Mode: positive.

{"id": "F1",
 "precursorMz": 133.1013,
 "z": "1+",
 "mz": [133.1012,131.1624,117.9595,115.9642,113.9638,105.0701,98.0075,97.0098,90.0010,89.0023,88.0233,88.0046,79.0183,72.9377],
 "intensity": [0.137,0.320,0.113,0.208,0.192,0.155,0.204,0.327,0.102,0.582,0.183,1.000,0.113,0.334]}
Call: Best ion formula, uncertain: C10H13+. This spectrum alone may not be enough to confirm it. Much of the strong signal is not assigned to this ion. Retention 14.7 min.

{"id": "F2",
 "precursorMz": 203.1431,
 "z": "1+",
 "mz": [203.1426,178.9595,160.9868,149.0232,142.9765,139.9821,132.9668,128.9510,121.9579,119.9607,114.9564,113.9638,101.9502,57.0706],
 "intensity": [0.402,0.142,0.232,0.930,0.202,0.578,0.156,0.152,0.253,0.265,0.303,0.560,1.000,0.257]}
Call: Best ion formula, uncertain: C14H19O+. May be an in-source fragment. Much of the strong signal is not assigned to this ion. Retention 14.6 min.

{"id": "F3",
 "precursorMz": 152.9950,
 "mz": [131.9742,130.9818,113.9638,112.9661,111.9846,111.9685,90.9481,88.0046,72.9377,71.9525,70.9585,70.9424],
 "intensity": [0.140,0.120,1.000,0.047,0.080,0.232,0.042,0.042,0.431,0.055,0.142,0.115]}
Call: Reads as inorganic or metal-containing ion. Retention 14.7 min.

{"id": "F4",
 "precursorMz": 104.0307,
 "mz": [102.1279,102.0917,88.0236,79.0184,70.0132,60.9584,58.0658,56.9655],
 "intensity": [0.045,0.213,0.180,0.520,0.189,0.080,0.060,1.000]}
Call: No annotation. Retention 14.5 min.

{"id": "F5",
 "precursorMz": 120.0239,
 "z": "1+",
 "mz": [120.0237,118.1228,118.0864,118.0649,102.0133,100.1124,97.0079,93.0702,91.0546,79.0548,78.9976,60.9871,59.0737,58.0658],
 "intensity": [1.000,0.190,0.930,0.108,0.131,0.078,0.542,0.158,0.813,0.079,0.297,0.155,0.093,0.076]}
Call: Losses from the precursor: H2O to 102.0133. Retention 14.7 min.

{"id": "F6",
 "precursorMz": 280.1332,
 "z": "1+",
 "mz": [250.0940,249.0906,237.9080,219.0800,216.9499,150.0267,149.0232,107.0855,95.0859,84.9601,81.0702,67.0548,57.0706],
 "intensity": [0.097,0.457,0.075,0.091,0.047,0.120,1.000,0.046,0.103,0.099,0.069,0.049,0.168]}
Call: The ion is C18H18NO2+. Much of the strong signal is not assigned to this ion. Retention 14.6 min.

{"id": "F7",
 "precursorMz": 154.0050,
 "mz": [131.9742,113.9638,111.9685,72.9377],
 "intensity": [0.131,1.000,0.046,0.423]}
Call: Reads as inorganic or metal-containing ion. Retention 14.5 min.

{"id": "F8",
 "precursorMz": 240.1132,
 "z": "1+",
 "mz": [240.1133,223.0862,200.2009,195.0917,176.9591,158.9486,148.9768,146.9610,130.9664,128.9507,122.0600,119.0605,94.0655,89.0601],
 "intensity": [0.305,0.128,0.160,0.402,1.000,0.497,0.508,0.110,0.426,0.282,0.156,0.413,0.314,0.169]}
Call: Losses from the precursor: NH3 to 223.0862, CH3NO to 195.0917. Low-mass fragments fit 122.0600 C7H8NO+, 119.0605 C7H7N2+, 94.0655 C6H8N+, 89.0601 C4H9O2+. Possible markers: 89.0601 (polyethylene glycol unit). Retention 14.4 min.

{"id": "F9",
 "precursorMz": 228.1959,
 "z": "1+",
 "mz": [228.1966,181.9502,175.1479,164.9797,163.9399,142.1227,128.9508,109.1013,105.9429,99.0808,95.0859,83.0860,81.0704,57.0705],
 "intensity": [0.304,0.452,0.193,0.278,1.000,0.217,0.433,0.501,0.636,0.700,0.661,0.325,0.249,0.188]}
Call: The ion is C13H26NO2+. Retention 14.7 min.

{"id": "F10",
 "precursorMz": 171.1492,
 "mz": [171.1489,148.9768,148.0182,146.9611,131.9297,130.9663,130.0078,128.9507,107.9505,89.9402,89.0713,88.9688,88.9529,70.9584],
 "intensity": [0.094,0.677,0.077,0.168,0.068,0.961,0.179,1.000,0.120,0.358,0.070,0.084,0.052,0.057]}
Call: Best ion formula, uncertain: C9H19N2O+. This spectrum alone may not be enough to confirm it. Much of the strong signal is not assigned to this ion. Retention 14.3 min.

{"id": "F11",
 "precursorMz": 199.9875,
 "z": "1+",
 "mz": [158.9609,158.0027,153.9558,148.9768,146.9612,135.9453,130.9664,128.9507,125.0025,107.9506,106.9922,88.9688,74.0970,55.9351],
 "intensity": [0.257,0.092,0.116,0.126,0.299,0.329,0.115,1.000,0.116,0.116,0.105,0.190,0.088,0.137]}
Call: Reads as inorganic or metal-containing ion. Retention 14.6 min.

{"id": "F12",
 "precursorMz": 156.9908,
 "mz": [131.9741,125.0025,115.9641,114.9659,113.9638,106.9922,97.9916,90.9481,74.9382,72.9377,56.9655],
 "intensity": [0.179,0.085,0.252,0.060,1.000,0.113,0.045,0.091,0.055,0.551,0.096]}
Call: Reads as inorganic or metal-containing ion. Retention 14.4 min.

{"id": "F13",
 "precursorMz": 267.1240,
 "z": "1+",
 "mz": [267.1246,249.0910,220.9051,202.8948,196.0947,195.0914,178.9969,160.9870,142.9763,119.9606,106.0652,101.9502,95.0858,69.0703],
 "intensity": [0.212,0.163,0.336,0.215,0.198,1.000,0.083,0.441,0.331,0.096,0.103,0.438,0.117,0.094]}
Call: Low-mass fragments fit 106.0652 C7H8N+, 95.0858 C7H11+, 69.0703 C5H9+. Retention 14.5 min.

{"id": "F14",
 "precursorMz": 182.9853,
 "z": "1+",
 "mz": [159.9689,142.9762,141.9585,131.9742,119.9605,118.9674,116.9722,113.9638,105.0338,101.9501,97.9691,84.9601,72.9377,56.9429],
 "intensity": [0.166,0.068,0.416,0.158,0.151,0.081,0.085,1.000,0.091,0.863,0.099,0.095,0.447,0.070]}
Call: Reads as inorganic or metal-containing ion. Retention 14.4 min.

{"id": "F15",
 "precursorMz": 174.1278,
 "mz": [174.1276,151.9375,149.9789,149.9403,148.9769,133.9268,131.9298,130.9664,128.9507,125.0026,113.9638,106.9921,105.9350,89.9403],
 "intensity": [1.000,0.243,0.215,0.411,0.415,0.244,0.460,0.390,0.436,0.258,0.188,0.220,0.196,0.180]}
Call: Best ion formula, uncertain: C12H16N+. This spectrum alone may not be enough to confirm it. Much of the strong signal is not assigned to this ion. Retention 14.4 min.

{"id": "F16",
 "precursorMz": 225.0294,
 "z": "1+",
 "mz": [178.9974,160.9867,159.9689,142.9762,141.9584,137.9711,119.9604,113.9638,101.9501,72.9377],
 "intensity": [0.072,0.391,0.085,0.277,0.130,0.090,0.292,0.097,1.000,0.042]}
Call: Reads as inorganic or metal-containing ion. Retention 14.6 min.

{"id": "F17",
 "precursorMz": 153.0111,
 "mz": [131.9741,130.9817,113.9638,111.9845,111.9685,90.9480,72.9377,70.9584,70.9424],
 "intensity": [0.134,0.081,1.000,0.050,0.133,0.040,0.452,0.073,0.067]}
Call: Reads as inorganic or metal-containing ion. Retention 14.3 min.

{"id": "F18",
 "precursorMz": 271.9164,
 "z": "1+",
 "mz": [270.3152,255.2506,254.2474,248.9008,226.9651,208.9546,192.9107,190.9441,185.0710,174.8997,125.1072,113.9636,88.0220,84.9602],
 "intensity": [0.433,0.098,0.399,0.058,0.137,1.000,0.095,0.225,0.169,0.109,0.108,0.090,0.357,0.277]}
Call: Reads as inorganic or metal-containing ion. Retention 14.5 min.

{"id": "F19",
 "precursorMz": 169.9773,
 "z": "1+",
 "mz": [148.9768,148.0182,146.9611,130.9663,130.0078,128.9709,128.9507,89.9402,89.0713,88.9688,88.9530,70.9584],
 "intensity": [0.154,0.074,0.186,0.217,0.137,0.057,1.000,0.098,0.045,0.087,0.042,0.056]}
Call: Reads as inorganic or metal-containing ion. Retention 14.3 min.

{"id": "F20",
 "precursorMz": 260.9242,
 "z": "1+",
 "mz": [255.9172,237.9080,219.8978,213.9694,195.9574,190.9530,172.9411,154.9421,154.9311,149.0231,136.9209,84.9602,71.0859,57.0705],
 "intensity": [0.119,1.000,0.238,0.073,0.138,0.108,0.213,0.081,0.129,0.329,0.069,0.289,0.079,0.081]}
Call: Reads as inorganic or metal-containing ion. Retention 14.3 min.

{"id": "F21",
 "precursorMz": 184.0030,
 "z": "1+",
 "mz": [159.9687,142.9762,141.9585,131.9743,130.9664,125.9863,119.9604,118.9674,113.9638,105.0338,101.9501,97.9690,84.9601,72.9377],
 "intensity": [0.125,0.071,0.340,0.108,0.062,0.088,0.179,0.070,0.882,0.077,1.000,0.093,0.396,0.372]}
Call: Reads as inorganic or metal-containing ion. Retention 14.6 min.

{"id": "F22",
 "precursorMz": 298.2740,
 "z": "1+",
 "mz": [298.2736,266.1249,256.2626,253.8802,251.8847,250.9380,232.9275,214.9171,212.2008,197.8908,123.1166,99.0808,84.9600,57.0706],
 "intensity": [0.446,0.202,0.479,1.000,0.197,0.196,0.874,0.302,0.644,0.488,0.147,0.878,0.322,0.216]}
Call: The ion is C18H36NO2+. Much of the strong signal is not assigned to this ion. Retention 14.7 min.

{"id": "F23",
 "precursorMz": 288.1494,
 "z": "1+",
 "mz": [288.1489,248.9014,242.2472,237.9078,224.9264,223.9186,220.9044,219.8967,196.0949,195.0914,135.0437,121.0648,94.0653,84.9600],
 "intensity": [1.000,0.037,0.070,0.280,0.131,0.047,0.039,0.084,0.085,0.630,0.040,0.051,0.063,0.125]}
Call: Likely formula C19H17N3 ([M+H]+, ion C19H18N3+). Retention 14.3 min.

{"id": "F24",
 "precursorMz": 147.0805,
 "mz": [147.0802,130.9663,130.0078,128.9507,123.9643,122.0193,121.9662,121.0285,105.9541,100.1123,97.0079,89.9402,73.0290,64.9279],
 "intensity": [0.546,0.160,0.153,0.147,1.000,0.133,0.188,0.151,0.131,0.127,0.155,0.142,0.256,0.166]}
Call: Best ion formula, uncertain: C10H11O+. This spectrum alone may not be enough to confirm it. Much of the strong signal is not assigned to this ion. Retention 14.5 min.

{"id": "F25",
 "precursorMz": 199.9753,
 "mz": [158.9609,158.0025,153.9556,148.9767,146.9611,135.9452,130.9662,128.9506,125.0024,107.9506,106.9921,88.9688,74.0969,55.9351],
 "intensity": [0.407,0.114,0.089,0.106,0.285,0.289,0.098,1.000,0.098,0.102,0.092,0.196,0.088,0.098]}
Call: Reads as inorganic or metal-containing ion. Retention 14.6 min.

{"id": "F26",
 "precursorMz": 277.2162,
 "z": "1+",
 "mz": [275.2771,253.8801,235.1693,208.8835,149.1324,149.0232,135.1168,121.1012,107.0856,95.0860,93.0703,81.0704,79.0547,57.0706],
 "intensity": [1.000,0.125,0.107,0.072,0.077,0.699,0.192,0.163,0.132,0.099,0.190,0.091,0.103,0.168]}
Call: The ion is C18H29O2+. Much of the strong signal is not assigned to this ion. Retention 14.6 min.

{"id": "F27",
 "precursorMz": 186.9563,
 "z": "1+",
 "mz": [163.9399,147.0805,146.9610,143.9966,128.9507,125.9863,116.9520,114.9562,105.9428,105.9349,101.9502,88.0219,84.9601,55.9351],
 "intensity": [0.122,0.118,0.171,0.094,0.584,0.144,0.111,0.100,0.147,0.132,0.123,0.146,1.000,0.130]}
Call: Reads as inorganic or metal-containing ion. Retention 14.6 min.

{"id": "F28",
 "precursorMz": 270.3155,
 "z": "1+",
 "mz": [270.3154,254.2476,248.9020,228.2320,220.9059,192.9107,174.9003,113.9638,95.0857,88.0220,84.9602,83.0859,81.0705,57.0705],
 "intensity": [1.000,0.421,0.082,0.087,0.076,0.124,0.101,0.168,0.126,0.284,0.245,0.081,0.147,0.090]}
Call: Best ion formula, uncertain: C18H40N+. Retention 14.6 min.

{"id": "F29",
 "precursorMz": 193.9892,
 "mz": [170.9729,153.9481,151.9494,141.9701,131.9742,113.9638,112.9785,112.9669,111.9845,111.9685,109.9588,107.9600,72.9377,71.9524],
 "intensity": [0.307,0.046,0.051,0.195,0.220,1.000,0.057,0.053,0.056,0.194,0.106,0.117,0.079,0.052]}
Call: Reads as inorganic or metal-containing ion. Retention 14.3 min.

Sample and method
Organism or sample type: Nelumbo nucifera
Instrument: Q Exactive
Study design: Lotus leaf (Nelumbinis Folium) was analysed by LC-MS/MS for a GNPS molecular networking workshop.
Sample: material: leaf; method: Q Exactive
Data set: Workshop molecular network
